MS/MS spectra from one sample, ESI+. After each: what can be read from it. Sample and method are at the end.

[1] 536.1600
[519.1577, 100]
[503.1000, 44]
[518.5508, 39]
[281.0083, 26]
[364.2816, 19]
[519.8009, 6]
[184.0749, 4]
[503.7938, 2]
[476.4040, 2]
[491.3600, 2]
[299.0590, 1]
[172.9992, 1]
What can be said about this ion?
Reads as siloxane background ion. This scan alone may not settle the call. Confidence 0.93. It comes off at 1259 s.

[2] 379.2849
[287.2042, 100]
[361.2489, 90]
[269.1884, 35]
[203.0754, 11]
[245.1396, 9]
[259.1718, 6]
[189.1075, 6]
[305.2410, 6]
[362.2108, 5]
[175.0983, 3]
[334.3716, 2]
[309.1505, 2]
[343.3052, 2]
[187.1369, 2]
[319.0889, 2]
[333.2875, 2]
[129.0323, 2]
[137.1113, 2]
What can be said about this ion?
Composition C23H39O4+; not identified further. This scan alone may not settle the call. Some main peaks are unassigned, so the spectrum may be mixed. It comes off at 1209 s.

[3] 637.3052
[581.2429, 100] = C29H43O8P2+ loss of C4H8
[525.1799, 44] = C25H35O8P2+ loss of C8H16
[393.0868, 16] = C15H23O8P2+
[637.3057, 12] = C33H51O8P2+ precursor
[337.0240, 8] = C11H15O8P2+
[469.1175, 6] = C21H27O8P2+ loss of C12H24
[184.0733, 2]
[147.1169, 2]
[239.0468, 2]
[295.1096, 1]
What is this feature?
Tentatively CC(C)(C)c1ccc(OP2(=O)OCC3(CO2)COP(=O)(Oc2ccc(C(C)(C)C)cc2C(C)(C)C)OC3)c(C(C)(C)C)c1 (C33H50O8P2, [M+H]+). This scan alone may not settle the call. Confidence 0.60. It comes off at 1344 s.
Chance of each structure for C33H50O8P2 [M+H]+: CC(C)(C)c1ccc(OP2(=O)OCC3(CO2)COP(=O)(Oc2ccc(C(C)(C)C)cc2C(C)(C)C)OC3)c(C(C)(C)C)c1: 60%; something else: 40%

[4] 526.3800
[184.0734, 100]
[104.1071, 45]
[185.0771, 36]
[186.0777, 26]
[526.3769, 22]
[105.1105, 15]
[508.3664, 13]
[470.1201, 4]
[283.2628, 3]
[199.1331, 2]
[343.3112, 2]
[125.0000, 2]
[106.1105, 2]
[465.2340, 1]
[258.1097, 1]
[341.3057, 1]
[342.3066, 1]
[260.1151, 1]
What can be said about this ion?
Best ion formula, uncertain: C26H55NO7P+. What was isolated is the M+2 isotope of that ion. Confidence 0.85. It comes off at 1353 s.

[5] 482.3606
[104.1072, 100] = C5H14NO+
[482.3611, 40] = C24H53NO6P+ precursor
[184.0734, 18] = C5H15NO4P+
[421.2098, 4]
[125.0000, 3]
[167.9799, 2]
What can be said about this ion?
Tentatively the lipid LPC O-16:0 (C24H52NO6P, [M+H]+). This scan alone may not settle the call. Confidence 0.62. It comes off at 1239 s.

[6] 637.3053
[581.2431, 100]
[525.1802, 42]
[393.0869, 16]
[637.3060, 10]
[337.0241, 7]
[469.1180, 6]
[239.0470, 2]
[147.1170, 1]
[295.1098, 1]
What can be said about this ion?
Neutral losses: C4H8 to 581.2431. Formula candidates: C27H50NaO15+, score 0.40. It comes off at 1281 s.

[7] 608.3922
[184.0399, 100] = C11H6NO2+
[590.3593, 27] = C30H55O9P+•
[467.3743, 19] = C28H51O5+ loss of C2H8NO4P
[591.4611, 5]
[545.5321, 3]
[548.4329, 3]
[563.3892, 3]
[324.1198, 2]
[323.1841, 2]
[518.3835, 2]
[322.3965, 2]
[553.3185, 2]
[392.2549, 1]
[365.3754, 1]
[366.2988, 1]
[364.4030, 1]
[550.5129, 1]
[342.2418, 1]
Best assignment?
C30H59NO9P+; most likely C30H58NO9P as [M+H]+. No structure assigned. This scan alone may not settle the call. Confidence 0.75. It comes off at 1359 s.

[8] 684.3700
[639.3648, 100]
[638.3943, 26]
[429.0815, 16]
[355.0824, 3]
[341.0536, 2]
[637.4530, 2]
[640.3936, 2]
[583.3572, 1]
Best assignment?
Reads as siloxane background ion. This scan alone may not settle the call. Confidence 0.93. It comes off at 1286 s.

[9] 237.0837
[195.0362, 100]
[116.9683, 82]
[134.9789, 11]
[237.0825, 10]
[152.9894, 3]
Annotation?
Probably not a sample metabolite as such: calcium adduct ion, CaC8H21O3S+. Confidence 0.93. It comes off at 1248 s.

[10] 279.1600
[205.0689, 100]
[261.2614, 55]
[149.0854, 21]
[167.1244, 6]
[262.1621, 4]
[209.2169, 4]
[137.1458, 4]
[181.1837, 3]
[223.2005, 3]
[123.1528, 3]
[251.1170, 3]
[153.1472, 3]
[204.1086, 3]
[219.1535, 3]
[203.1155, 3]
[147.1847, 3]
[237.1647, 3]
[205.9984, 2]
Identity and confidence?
Composition C16H23O4+; not identified further. This scan alone may not settle the call. Some main peaks are unassigned, so the spectrum may be mixed. It comes off at 1263 s.

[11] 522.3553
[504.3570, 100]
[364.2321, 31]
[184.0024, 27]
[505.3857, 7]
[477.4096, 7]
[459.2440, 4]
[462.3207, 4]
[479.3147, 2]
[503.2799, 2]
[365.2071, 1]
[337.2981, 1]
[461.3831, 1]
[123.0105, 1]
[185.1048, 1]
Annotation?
Composition C26H53NO7P+; not identified further. This scan alone may not settle the call. Some main peaks are unassigned, so the spectrum may be mixed. It comes off at 1236 s.

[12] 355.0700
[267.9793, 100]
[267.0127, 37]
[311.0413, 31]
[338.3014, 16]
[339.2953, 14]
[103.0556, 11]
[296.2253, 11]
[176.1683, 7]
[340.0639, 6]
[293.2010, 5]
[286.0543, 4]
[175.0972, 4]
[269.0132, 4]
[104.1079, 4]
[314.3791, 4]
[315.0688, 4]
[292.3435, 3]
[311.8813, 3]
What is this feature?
Reads as siloxane background ion. This scan alone may not settle the call. Confidence 0.93. It comes off at 1201 s.

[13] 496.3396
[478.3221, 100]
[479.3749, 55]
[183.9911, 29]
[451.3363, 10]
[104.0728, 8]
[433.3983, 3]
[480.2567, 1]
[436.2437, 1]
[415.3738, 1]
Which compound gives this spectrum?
Composition C24H51NO7P+; not identified further. This scan alone may not settle the call. It comes off at 1351 s.

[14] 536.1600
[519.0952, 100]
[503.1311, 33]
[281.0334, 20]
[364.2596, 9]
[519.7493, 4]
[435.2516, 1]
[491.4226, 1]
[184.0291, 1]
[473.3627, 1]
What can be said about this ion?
Reads as siloxane background ion. This scan alone may not settle the call. Confidence 0.93. It comes off at 1194 s.

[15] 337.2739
[337.2744, 100] = C21H37O3+ precursor
[95.0858, 68] = C7H11+
[109.1014, 49] = C8H13+
[263.2371, 39] = C18H31O+ loss of C3H6O2
[123.1169, 33] = C9H15+
[121.1014, 20] = C9H13+
[97.1014, 19] = C7H13+
[135.1169, 15] = C10H15+
[107.0857, 14] = C8H11+
[93.0701, 14] = C7H9+
[133.1013, 14] = C10H13+
[137.1326, 13] = C10H17+
[147.1169, 13] = C11H15+ loss of C10H22O3
[149.1326, 13] = C11H17+ loss of C10H20O3
[245.2264, 12] = C18H29+ loss of C3H8O3
[161.1325, 12] = C12H17+ loss of C9H20O3
[163.1481, 11] = C12H19+ loss of C9H18O3
[119.0857, 11] = C9H11+
What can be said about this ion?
Likely the lipid MG 18:2 (C21H38O4, [M+H-H2O]+). Confidence 0.72. It comes off at 1227 s.

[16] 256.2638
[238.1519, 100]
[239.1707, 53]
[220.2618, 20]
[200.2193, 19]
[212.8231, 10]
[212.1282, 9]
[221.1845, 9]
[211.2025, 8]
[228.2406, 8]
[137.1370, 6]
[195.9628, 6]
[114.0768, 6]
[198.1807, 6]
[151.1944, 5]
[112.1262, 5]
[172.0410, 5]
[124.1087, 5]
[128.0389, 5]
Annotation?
Best ion formula, uncertain: C16H34NO+. Some main peaks are unassigned, so the spectrum may be mixed. It comes off at 1338 s.

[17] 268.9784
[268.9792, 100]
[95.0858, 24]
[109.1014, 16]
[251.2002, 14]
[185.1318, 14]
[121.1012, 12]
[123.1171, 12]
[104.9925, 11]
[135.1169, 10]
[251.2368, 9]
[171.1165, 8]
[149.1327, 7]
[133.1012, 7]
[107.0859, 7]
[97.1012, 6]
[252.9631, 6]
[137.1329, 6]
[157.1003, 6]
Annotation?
Not annotated. It comes off at 1195 s.

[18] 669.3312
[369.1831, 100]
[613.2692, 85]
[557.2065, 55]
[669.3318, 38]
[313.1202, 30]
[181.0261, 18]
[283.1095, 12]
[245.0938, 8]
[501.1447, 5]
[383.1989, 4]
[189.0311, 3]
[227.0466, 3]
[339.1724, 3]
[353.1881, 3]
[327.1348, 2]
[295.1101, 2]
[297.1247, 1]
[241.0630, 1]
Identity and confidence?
Neutral losses: C4H8 to 613.2692. Formula candidates: C41H46N2NaO5+, score 0.13. It comes off at 1340 s.

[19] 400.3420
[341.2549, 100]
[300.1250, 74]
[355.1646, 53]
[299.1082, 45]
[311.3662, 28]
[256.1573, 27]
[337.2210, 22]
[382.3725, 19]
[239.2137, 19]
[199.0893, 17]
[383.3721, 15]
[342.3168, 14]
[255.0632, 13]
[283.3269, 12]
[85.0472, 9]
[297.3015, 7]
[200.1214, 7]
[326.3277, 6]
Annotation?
Composition C23H46NO4+; not identified further. Some main peaks are unassigned, so the spectrum may be mixed. It comes off at 1229 s.

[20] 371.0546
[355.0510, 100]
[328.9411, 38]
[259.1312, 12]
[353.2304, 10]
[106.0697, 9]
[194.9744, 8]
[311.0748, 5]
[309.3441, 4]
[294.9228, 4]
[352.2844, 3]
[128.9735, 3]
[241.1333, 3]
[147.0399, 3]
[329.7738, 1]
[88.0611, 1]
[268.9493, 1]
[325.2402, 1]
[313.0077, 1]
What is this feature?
Reads as metal adduct ion. This scan alone may not settle the call. Confidence 0.76. It comes off at 1225 s.

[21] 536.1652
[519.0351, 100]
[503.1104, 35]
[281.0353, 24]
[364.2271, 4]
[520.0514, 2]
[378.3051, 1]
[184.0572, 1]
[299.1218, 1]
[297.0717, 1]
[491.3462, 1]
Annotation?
Reads as siloxane background ion. This scan alone may not settle the call. Confidence 0.93. It comes off at 1325 s.

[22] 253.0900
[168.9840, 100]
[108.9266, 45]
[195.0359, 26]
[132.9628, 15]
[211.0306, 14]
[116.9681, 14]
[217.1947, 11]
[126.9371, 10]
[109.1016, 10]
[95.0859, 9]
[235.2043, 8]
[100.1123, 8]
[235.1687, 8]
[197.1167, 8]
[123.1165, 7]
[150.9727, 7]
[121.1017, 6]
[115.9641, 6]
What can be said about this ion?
Small ions: 123.1165 C9H15+, 121.1017 C9H13+, 109.1016 C8H13+, 95.0859 C7H11+. It comes off at 1196 s.

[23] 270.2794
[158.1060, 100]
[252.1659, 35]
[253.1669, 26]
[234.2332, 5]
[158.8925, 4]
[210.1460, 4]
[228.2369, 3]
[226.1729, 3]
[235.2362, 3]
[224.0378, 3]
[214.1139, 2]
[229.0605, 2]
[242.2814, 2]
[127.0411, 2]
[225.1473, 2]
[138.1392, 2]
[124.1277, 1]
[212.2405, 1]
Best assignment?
Composition C17H36NO+; not identified further. This scan alone may not settle the call. Some main peaks are unassigned, so the spectrum may be mixed. It comes off at 1278 s.

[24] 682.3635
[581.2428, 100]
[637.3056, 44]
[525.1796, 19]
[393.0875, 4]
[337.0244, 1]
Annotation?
Neutral losses: C2H7N to 637.3056. Formula candidates: C31H56NO15+, score 0.80. Assuming C31H56NO15+: fragment formulas: 637.3056 C29H49O15+, 581.2428 C25H41O15+, 525.1796 C21H33O15+, 393.0875 C11H21O15+. It comes off at 1282 s.

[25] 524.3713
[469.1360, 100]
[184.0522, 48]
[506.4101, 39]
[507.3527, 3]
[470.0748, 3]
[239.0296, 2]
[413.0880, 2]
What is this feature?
Best ion formula, uncertain: C26H55NO7P+. Some main peaks are unassigned, so the spectrum may be mixed. It comes off at 1301 s.

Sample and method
Sample origin: Mus musculus
MS platform: LTQ Orbitrap Velos
Method: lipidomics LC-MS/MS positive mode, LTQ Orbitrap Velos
Time: 4 days
Material: lung
Dataset: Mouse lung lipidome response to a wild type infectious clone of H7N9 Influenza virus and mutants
